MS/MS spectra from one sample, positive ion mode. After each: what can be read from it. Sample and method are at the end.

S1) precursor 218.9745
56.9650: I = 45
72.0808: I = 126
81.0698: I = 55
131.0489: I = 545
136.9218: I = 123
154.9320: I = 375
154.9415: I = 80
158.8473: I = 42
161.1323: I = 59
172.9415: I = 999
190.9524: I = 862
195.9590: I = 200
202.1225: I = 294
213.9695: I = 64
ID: Likely inorganic or metal-containing ion. Observed at 125 s.

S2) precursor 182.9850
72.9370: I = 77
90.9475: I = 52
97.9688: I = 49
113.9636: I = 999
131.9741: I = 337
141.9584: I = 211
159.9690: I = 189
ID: Likely inorganic or metal-containing ion. Observed at 124 s.

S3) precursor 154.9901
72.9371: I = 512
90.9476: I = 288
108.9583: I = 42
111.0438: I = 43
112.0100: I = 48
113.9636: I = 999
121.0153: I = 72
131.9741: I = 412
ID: Likely inorganic or metal-containing ion. Observed at 124 s.

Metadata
Species: Nicotiana benthamiana
Mass spectrometer: Q Exactive
Genotype: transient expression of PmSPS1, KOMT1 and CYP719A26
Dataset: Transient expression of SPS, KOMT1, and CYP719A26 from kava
